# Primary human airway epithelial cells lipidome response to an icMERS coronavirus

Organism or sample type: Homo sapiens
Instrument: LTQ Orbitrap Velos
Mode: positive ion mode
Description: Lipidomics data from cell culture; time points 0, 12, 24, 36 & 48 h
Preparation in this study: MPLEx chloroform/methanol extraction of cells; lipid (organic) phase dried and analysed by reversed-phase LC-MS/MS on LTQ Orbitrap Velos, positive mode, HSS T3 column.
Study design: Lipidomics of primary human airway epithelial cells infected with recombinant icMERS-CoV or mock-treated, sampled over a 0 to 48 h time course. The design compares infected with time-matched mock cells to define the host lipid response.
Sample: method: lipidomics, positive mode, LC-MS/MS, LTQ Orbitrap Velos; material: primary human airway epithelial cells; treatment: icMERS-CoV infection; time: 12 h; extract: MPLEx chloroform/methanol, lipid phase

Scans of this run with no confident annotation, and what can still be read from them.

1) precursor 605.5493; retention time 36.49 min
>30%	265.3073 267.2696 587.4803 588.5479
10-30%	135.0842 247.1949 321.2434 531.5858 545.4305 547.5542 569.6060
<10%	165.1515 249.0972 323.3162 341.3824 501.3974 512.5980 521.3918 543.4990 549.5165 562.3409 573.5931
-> Ion formula C39H73O4+; adduct and structure open. This scan alone may not settle the call.

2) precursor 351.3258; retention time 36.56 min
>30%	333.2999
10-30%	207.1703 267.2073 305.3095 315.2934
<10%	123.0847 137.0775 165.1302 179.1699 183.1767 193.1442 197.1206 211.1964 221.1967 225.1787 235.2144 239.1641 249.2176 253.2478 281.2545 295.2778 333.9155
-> Ion formula C23H43O2+; adduct and structure open. This scan alone may not settle the call. Some main peaks are unassigned, so the spectrum may be mixed.

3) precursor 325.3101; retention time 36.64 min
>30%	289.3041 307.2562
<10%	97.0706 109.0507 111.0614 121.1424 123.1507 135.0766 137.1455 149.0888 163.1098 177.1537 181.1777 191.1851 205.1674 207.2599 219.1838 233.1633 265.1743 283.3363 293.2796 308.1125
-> Ion formula C21H41O2+; adduct and structure open. This scan alone may not settle the call. Some main peaks are unassigned, so the spectrum may be mixed.

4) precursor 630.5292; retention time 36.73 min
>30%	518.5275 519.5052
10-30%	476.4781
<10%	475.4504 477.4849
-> Likely inorganic or metal-containing ion. Estimated probability 0.80.

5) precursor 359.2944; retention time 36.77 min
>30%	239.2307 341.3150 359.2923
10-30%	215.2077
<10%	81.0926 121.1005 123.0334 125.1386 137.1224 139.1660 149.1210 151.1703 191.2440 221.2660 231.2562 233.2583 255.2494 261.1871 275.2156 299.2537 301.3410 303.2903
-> Ion formula probably C24H39O2+. This scan alone may not settle the call.

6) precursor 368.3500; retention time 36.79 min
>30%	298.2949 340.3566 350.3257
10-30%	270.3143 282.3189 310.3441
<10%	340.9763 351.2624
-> Ion formula C23H46NO2+; adduct and structure open. This scan alone may not settle the call.

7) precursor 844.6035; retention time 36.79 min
>30%	184.0734 [C5H15NO4P+]
10-30%	659.5864
<10%	92.9840 97.9058 102.0810 154.8245 157.0311 213.9923 228.8922 241.2274 331.1845 395.3457 556.0120 577.9074 697.3439
-> Likely the lipid PC 38:3;O2 (C46H86NO10P, [M+H]+). Estimated probability 0.77.

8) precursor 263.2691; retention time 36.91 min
>30%	132.1382 [C7H18NO+]
<10%	245.2260
-> Ion formula probably C14H35N2O2+. Estimated probability 0.74.

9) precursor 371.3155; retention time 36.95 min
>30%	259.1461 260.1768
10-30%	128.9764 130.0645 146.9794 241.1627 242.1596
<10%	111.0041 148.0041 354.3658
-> Ion formula C22H43O4+; adduct and structure open. This scan alone may not settle the call. Some main peaks are unassigned, so the spectrum may be mixed.

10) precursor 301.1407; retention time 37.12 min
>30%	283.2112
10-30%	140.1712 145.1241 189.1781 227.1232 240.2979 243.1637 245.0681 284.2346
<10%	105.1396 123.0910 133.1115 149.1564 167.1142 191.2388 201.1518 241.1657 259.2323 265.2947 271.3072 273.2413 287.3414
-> Ion formula probably C16H22NaO4+. This scan alone may not settle the call.

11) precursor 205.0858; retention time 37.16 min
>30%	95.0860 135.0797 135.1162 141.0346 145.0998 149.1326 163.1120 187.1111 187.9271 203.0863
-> Ion formula probably C12H13O3+. This scan alone may not settle the call.

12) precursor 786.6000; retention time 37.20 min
>30%	184.0369 [C4H11NO5P+]
10-30%	601.6490
<10%	184.9213 727.6511 728.6307 768.6049 769.4224
-> Ion formula probably C44H85NO8P+. Likely class: Glycerophospholipids. Estimated probability 0.80.

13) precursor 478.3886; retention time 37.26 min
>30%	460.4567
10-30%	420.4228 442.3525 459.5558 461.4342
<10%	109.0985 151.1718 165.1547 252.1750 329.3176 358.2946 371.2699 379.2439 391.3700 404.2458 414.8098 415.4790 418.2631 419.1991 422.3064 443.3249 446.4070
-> Ion formula probably C29H52NO4+. Some main peaks are unassigned, so the spectrum may be mixed.

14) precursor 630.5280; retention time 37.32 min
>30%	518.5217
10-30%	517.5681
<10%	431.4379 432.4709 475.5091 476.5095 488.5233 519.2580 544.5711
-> Likely inorganic or metal-containing ion. Estimated probability 0.65.

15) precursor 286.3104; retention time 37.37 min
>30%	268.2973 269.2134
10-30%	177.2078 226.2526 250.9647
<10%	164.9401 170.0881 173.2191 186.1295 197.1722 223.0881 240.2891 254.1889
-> Ion formula probably C18H40NO+.

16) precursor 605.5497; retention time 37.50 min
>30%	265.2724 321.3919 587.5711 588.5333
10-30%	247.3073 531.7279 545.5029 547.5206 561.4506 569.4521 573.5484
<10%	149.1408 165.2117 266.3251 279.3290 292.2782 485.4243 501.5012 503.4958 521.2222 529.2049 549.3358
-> Ion formula C39H73O4+; adduct and structure open. This scan alone may not settle the call.

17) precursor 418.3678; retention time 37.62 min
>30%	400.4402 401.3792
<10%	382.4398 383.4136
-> Ion formula probably C27H48NO2+. Some main peaks are unassigned, so the spectrum may be mixed.

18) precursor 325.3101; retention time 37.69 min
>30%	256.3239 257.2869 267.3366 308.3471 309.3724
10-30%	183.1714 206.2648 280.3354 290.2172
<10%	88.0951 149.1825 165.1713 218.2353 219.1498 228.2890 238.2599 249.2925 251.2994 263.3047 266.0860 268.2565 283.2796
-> Ion formula probably C21H41O2+. This scan alone may not settle the call. Some main peaks are unassigned, so the spectrum may be mixed.

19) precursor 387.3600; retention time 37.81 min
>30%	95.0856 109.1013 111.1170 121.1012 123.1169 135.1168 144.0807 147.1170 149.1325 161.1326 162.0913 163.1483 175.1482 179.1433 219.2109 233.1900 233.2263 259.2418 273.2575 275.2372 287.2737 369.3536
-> Low-mass fragments fit 163.1483 C12H19+, 161.1326 C12H17+, 149.1325 C11H17+, 147.1170 C11H15+, 144.0807 C10H10N+, 135.1168 C10H15+, 123.1169 C9H15+, 121.1012 C9H13+, 111.1170 C8H15+, 109.1013 C8H13+, 95.0856 C7H11+. No confident formula. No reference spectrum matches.

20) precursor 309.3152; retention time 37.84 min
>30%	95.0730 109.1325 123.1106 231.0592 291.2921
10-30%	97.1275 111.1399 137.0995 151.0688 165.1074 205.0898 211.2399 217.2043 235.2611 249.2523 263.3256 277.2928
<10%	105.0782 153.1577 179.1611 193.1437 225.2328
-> Ion formula probably C21H41O+. This scan alone may not settle the call.

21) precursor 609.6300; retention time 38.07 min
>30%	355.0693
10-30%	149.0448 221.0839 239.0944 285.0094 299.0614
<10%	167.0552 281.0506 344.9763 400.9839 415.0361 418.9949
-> Likely siloxane background ion. Estimated probability 0.95.

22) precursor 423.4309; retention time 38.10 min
>30%	99.0917 [C5H11N2+] 140.1433 [C9H18N+] 423.4304 [precursor]
10-30%	123.1168 [C9H15+] 155.1542 [C9H19N2+]
<10%	95.0856 98.0965 [C6H12N+] 109.1011 112.0756 [C6H10NO+] 137.1322 169.1336 183.1493 284.2946 [C18H38NO+] 350.3416 [C23H44NO+]
-> [M+H]+ of C27H54N2O; a weak lead is N-(2,2,6,6-tetramethylpiperidin-4-yl)octadecanamide, CCCCCCCCCCCCCCCCCC(=O)NC1CC(C)(C)NC(C)(C)C1 or something close to it. Estimated probability 0.65.
Ranked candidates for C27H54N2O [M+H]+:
- N-(2,2,6,6-tetramethylpiperidin-4-yl)octadecanamide, CCCCCCCCCCCCCCCCCC(=O)NC1CC(C)(C)NC(C)(C)C1, p=0.65
- other, p=0.35
